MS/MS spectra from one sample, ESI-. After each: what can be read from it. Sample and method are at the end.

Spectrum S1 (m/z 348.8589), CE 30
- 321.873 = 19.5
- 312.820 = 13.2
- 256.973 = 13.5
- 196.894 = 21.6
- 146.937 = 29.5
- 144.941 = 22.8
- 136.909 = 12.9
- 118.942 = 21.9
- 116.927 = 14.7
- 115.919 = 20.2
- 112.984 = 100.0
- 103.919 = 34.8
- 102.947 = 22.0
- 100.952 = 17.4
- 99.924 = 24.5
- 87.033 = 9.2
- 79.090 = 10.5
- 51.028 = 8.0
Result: Reads as inorganic or metal-containing ion. The spectrum may be mixed. Retention time: 32.5 min.

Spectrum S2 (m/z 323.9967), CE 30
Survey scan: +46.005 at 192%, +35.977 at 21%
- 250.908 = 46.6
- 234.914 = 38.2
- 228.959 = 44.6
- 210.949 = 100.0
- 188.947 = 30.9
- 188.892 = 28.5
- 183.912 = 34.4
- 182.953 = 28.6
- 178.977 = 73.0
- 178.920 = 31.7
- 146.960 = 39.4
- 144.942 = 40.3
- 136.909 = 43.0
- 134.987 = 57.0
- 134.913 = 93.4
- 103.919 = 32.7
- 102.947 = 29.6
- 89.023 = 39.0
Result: Reads as inorganic or metal-containing ion. Retention time: 32.9 min.

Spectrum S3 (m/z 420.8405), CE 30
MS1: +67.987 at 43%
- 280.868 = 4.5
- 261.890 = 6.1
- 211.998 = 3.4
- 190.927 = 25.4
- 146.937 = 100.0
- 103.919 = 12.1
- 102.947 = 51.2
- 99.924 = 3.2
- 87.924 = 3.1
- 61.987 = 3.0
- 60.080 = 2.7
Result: Reads as inorganic or metal-containing ion. Retention time: 32.9 min.

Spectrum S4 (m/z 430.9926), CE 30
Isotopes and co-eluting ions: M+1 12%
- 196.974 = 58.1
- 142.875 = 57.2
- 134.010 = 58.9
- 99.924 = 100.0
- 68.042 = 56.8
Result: Reads as inorganic or metal-containing ion. Retention time: 32.9 min.

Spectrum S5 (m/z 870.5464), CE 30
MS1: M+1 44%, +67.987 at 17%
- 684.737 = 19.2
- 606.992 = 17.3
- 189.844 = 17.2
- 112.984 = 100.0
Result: Tentative composition C44H82NNaO12P-. Another ion of the same compound would help confirm this. Retention time: 33.1 min.

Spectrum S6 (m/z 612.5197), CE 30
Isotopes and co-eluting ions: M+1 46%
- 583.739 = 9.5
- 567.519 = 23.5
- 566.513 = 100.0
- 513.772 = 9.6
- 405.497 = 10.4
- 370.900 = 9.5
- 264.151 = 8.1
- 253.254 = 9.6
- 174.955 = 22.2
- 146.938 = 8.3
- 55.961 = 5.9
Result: Reads as inorganic or metal-containing ion. Retention time: 34.5 min.

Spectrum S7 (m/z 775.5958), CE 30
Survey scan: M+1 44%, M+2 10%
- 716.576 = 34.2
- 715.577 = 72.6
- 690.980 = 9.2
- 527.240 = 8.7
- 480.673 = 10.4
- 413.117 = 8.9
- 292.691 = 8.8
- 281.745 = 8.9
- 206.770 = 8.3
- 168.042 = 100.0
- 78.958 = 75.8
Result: Neutral losses: C2H4O2 to 715.577. No confident formula. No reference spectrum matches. Retention time: 34.7 min.

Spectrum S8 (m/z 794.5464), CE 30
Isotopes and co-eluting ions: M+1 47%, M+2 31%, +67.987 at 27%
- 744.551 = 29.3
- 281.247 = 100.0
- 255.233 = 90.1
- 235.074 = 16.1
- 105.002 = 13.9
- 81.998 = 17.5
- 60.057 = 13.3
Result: Tentative composition C42H82ClNO8P-. Retention time: 34.7 min.

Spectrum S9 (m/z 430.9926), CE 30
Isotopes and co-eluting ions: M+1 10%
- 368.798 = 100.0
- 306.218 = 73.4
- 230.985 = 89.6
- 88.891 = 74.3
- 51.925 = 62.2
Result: Reads as inorganic or metal-containing ion. Retention time: 35.0 min.

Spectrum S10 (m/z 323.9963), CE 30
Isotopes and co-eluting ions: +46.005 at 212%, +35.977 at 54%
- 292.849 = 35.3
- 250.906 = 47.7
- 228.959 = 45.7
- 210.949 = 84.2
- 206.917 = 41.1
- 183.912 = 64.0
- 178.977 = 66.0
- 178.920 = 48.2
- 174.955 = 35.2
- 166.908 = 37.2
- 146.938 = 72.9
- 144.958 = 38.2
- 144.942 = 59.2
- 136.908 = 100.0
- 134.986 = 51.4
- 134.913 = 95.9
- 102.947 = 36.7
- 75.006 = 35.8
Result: Reads as inorganic or metal-containing ion. Retention time: 35.1 min.

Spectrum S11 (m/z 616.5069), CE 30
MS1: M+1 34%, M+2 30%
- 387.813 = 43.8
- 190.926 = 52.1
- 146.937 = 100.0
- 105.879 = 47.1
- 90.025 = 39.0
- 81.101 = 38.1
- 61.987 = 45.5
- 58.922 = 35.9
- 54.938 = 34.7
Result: Reads as inorganic or metal-containing ion. Retention time: 36.0 min.

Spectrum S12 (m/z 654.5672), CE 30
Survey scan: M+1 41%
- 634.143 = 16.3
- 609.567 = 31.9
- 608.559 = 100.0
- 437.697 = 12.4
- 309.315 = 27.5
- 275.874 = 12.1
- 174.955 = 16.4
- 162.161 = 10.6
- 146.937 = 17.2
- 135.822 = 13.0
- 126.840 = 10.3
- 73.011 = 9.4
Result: Tentative composition C39H76NO6-. Retention time: 38.1 min.

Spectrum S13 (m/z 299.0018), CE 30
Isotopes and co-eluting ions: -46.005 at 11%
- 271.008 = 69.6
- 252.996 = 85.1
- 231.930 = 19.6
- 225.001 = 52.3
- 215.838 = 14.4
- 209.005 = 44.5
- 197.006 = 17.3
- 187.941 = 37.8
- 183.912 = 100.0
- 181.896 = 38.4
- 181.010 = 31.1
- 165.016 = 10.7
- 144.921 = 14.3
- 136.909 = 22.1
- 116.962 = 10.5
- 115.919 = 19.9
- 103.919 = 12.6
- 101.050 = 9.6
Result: Neutral losses: CO to 271.008, C2H2O3 to 225.001. No confident formula. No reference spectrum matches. Retention time: 41.3 min.

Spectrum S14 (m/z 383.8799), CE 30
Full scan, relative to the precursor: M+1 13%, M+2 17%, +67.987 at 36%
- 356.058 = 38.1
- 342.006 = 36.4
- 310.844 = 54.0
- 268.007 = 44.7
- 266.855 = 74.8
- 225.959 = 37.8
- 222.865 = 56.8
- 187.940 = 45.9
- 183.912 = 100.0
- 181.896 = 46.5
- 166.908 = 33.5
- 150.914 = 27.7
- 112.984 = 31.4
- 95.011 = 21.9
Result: Reads as inorganic or metal-containing ion. Retention time: 41.3 min.

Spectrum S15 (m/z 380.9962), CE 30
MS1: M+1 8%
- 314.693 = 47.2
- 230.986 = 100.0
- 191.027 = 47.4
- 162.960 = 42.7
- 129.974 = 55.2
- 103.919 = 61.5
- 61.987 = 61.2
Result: Reads as inorganic or metal-containing ion. Retention time: 45.2 min.

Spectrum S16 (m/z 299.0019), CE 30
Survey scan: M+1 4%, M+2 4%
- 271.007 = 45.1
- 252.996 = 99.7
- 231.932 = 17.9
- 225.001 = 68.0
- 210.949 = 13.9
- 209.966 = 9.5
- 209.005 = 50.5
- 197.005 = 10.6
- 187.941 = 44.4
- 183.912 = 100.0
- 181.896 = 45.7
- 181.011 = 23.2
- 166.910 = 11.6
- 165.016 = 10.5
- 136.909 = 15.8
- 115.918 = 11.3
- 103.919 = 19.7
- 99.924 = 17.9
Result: Neutral losses: CO to 271.007, CH2O2 to 252.996, C2H2O3 to 225.001. No confident formula. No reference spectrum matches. Retention time: 46.1 min.

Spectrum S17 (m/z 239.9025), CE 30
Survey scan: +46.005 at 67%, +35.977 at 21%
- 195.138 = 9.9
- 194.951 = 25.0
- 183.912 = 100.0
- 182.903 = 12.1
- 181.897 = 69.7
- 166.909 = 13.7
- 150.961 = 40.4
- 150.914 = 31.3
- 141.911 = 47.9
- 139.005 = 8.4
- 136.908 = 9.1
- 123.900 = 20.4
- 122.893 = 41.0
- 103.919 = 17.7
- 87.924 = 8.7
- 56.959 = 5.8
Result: Reads as inorganic or metal-containing ion. Retention time: 48.2 min.

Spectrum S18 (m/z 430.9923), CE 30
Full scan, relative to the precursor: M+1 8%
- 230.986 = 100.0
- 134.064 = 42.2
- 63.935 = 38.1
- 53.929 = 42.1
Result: Reads as inorganic or metal-containing ion. Retention time: 50.7 min.

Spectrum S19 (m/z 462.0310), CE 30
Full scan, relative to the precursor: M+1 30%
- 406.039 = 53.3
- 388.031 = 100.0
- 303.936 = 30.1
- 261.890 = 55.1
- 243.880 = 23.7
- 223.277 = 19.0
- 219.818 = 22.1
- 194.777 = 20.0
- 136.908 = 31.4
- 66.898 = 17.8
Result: Reads as inorganic or metal-containing ion. Retention time: 51.7 min.

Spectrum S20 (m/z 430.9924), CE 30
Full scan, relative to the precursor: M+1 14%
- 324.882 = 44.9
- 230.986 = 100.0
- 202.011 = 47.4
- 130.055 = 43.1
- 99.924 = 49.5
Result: Reads as inorganic or metal-containing ion. Retention time: 52.5 min.

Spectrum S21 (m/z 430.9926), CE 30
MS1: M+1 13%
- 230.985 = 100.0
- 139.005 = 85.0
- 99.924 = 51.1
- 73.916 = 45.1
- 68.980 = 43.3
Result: Reads as inorganic or metal-containing ion. Retention time: 53.5 min.

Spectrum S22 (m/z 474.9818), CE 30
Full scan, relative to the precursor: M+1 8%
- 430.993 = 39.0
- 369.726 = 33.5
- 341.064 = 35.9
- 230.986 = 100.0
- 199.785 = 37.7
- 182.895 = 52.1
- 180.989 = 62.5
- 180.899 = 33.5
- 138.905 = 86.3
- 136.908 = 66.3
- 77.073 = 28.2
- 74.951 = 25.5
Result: Reads as inorganic or metal-containing ion. Retention time: 53.6 min.

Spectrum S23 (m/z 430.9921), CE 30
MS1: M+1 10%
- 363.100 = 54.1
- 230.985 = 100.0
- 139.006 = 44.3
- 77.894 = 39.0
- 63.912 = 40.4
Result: Reads as inorganic or metal-containing ion. Retention time: 54.1 min.

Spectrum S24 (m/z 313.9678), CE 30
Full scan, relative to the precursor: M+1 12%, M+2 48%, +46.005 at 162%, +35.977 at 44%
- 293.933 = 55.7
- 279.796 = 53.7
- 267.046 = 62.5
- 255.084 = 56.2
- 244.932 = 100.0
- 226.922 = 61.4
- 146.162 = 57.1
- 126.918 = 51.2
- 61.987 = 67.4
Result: Reads as inorganic or metal-containing ion. Retention time: 58.1 min.

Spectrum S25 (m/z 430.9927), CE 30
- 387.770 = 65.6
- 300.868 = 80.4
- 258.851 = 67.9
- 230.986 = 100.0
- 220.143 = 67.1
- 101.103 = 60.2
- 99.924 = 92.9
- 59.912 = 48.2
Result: Reads as inorganic or metal-containing ion. Retention time: 58.5 min.

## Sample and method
Organism listed for the study: Reticulitermes speratus
Mass spectrometer: Q Exactive
This injection: tissue: Secondary queen midgut content; isolate: SQMC_MT548; organism: Reticulitermes speratus
